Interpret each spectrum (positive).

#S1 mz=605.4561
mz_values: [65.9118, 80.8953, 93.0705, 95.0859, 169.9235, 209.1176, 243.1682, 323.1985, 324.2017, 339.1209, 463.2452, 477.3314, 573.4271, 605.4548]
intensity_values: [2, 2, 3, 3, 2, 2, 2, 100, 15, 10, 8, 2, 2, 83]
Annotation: Not annotated. It comes off at 9.9 min.

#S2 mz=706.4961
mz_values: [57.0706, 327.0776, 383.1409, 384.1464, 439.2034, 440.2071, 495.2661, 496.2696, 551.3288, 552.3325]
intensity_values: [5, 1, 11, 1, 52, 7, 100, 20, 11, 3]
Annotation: Fragments with one fitting formula: 57.0706 C4H9+. It comes off at 9.9 min.

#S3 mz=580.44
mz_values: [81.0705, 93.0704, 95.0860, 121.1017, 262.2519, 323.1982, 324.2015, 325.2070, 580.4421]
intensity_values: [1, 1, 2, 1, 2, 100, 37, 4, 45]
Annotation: Tentative composition C36H60NaO4+. What was isolated is the M+1 isotope of that ion. (p = 0.72). It comes off at 10.0 min.

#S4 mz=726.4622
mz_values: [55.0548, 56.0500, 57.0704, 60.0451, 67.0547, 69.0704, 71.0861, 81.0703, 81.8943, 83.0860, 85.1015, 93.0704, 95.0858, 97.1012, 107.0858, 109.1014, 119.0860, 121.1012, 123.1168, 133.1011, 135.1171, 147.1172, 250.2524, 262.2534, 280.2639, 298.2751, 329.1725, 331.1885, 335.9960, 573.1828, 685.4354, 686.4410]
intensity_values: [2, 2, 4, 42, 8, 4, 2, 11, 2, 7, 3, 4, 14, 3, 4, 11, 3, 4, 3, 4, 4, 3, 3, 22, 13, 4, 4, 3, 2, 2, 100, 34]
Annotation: Fragments with one fitting formula: 109.1014 C8H13+, 95.0858 C7H11+, 83.0860 C6H11+, 81.0703 C6H9+, 67.0547 C5H7+, 60.0451 C2H6NO+. It comes off at 10.0 min.

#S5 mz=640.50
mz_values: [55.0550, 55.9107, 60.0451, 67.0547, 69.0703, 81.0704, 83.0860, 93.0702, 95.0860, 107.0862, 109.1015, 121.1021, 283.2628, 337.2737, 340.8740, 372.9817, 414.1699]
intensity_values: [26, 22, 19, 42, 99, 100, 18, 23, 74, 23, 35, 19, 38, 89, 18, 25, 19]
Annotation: Fragments with one fitting formula: 109.1015 C8H13+, 107.0862 C8H11+, 95.0860 C7H11+, 93.0702 C7H9+, 83.0860 C6H11+, 81.0704 C6H9+, 69.0703 C5H9+, 67.0547 C5H7+, 60.0451 C2H6NO+, 55.0550 C4H7+. It comes off at 10.0 min.

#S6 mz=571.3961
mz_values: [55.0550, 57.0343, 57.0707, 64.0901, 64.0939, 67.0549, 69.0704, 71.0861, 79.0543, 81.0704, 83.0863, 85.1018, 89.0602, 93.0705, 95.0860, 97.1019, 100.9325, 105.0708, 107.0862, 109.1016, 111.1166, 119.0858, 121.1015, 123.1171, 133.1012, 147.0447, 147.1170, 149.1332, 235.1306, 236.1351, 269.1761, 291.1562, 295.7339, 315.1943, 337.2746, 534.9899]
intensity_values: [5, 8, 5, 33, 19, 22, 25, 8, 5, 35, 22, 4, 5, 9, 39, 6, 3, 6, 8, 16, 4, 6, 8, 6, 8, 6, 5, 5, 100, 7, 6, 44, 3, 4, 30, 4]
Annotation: Fragments with one fitting formula: 133.1012 C10H13+, 123.1171 C9H15+, 119.0858 C9H11+, 109.1016 C8H13+, 107.0862 C8H11+, 97.1019 C7H13+, 95.0860 C7H11+, 93.0705 C7H9+, 83.0863 C6H11+, 81.0704 C6H9+, 71.0861 C5H11+, 69.0704 C5H9+, 67.0549 C5H7+, 57.0343 C3H5O+. It comes off at 10.0 min.

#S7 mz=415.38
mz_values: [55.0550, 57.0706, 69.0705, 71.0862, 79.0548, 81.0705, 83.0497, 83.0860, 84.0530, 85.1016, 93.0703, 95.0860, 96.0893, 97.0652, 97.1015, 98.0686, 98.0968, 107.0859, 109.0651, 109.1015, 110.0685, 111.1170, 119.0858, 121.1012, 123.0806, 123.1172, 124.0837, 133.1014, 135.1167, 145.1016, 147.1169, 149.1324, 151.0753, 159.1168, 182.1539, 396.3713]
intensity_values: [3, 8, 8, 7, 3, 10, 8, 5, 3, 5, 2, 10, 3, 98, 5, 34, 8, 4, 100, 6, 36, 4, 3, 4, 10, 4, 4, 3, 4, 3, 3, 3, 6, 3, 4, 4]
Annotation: Fragments with one fitting formula: 123.0806 C8H11O+, 109.1015 C8H13+, 109.0651 C7H9O+, 98.0968 C6H12N+, 97.0652 C6H9O+, 95.0860 C7H11+, 83.0497 C5H7O+, 81.0705 C6H9+, 71.0862 C5H11+, 69.0705 C5H9+, 57.0706 C4H9+. It comes off at 10.0 min.

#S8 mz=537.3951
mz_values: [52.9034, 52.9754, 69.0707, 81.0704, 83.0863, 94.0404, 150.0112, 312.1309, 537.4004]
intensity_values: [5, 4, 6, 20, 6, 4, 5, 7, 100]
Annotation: Fragments with one fitting formula: 94.0404 C4H4N3+, 83.0863 C6H11+, 81.0704 C6H9+. It comes off at 10.0 min.

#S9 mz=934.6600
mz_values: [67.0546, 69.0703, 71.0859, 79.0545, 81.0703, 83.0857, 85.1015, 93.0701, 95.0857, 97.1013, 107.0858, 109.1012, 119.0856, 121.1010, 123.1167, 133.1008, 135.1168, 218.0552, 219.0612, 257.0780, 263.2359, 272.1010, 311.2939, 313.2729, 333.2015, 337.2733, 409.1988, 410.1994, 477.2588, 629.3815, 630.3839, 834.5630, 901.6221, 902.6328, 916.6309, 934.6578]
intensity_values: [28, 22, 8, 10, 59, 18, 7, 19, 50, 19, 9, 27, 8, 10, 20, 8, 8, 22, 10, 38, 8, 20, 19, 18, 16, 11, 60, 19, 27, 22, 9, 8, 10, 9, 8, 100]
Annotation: Fragments with one fitting formula: 135.1168 C10H15+, 133.1008 C10H13+, 123.1167 C9H15+, 119.0856 C9H11+, 109.1012 C8H13+, 107.0858 C8H11+, 97.1013 C7H13+, 95.0857 C7H11+, 93.0701 C7H9+, 85.1015 C6H13+, 83.0857 C6H11+, 81.0703 C6H9+, 79.0545 C6H7+, 71.0859 C5H11+, 69.0703 C5H9+, 67.0546 C5H7+. It comes off at 10.1 min.

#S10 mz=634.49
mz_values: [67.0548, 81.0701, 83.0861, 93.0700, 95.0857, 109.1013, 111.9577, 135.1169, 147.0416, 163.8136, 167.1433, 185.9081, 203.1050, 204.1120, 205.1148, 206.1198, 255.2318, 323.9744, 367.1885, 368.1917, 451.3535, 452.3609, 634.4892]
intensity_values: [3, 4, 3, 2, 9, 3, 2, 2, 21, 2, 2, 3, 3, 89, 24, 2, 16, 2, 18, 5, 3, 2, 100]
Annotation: Tentative composition C40H66NaO4+. What was isolated is the M+1 isotope of that ion. (p = 0.72). It comes off at 10.1 min.

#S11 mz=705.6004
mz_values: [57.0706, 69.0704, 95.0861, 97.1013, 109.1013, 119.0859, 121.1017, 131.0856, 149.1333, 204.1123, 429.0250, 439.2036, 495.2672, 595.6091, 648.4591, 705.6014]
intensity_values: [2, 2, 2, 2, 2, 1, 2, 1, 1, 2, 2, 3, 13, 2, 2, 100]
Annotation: Fragments with one fitting formula: 149.1333 C11H17+, 131.0856 C10H11+, 119.0859 C9H11+, 109.1013 C8H13+, 97.1013 C7H13+, 95.0861 C7H11+, 69.0704 C5H9+, 57.0706 C4H9+. It comes off at 10.1 min.

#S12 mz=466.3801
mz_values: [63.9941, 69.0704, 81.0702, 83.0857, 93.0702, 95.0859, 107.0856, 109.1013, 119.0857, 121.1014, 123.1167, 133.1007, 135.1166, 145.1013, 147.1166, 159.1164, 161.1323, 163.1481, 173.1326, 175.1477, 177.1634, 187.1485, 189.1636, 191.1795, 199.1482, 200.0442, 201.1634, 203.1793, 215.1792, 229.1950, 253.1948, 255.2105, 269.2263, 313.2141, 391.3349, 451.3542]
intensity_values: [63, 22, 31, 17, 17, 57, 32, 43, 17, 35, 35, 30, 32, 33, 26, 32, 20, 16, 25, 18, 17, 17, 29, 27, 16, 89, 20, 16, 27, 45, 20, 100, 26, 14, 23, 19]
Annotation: Fragments with one fitting formula: 173.1326 C13H17+, 163.1481 C12H19+, 161.1323 C12H17+, 147.1166 C11H15+, 145.1013 C11H13+, 135.1166 C10H15+, 123.1167 C9H15+, 119.0857 C9H11+, 109.1013 C8H13+, 107.0856 C8H11+, 95.0859 C7H11+, 93.0702 C7H9+, 83.0857 C6H11+, 81.0702 C6H9+, 69.0704 C5H9+. It comes off at 10.2 min.

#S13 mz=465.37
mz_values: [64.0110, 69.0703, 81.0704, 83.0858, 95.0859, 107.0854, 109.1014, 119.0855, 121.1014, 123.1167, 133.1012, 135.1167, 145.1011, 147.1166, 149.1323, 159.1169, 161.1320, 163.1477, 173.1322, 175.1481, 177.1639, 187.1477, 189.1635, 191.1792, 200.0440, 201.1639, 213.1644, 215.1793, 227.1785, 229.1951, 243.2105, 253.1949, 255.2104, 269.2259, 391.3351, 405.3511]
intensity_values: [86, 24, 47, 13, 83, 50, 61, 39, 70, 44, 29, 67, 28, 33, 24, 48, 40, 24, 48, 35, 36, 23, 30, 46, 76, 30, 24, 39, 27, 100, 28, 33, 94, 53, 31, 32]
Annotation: Fragments with one fitting formula: 173.1322 C13H17+, 159.1169 C12H15+, 149.1323 C11H17+, 147.1166 C11H15+, 145.1011 C11H13+, 135.1167 C10H15+, 133.1012 C10H13+, 123.1167 C9H15+, 119.0855 C9H11+, 109.1014 C8H13+, 107.0854 C8H11+, 95.0859 C7H11+, 83.0858 C6H11+, 81.0704 C6H9+, 69.0703 C5H9+. It comes off at 10.2 min.

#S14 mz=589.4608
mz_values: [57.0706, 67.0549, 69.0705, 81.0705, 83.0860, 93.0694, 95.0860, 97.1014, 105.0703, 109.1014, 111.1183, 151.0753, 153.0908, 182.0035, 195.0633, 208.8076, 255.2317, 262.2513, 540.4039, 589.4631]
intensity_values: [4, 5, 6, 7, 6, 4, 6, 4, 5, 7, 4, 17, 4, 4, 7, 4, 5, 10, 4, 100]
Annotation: Fragments with one fitting formula: 109.1014 C8H13+, 105.0703 C8H9+, 97.1014 C7H13+, 95.0860 C7H11+, 93.0694 C7H9+, 83.0860 C6H11+, 81.0705 C6H9+, 69.0705 C5H9+, 67.0549 C5H7+, 57.0706 C4H9+. It comes off at 10.2 min.

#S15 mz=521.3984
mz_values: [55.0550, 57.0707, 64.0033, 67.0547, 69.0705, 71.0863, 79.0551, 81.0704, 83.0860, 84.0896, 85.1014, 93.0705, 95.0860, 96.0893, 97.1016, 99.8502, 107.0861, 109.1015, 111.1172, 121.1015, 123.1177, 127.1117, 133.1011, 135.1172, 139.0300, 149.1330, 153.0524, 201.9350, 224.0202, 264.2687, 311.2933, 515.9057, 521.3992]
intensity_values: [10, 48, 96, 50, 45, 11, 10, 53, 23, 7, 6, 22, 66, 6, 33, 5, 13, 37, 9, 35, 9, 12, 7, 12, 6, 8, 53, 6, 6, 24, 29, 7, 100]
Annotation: Fragments with one fitting formula: 149.1330 C11H17+, 135.1172 C10H15+, 133.1011 C10H13+, 127.1117 C8H15O+, 123.1177 C9H15+, 111.1172 C8H15+, 109.1015 C8H13+, 107.0861 C8H11+, 97.1016 C7H13+, 95.0860 C7H11+, 93.0705 C7H9+, 85.1014 C6H13+, 83.0860 C6H11+, 81.0704 C6H9+, 71.0863 C5H11+, 69.0705 C5H9+, 67.0547 C5H7+. It comes off at 10.2 min.

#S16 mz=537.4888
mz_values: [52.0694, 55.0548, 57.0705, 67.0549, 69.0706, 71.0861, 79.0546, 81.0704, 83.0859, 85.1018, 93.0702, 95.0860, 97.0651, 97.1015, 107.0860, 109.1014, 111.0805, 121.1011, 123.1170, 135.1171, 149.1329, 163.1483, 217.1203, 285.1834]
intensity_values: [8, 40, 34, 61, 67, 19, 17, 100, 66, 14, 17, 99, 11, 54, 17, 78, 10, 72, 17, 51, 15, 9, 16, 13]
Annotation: Fragments with one fitting formula: 163.1483 C12H19+, 149.1329 C11H17+, 135.1171 C10H15+, 123.1170 C9H15+, 111.0805 C7H11O+, 109.1014 C8H13+, 107.0860 C8H11+, 97.1015 C7H13+, 97.0651 C6H9O+, 95.0860 C7H11+, 93.0702 C7H9+, 85.1018 C6H13+, 83.0859 C6H11+, 81.0704 C6H9+, 79.0546 C6H7+, 71.0861 C5H11+, 69.0706 C5H9+, 67.0549 C5H7+, 57.0705 C4H9+, 55.0548 C4H7+. It comes off at 10.3 min.

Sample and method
Species: Euphorbiaceae
Instrument: Q-Exactive Plus
Preparation in this study: Crude EtOAc extracts of plant material; Q-Exactive Plus, data-dependent MS2, positive ionisation mode.
This injection: setting: New Caledonia; extract: ethyl acetate; material: plant crude extract; method: Q-Exactive Plus, ddMS2, positive mode
Data set: New Caledonian Euphorbiaceae part1
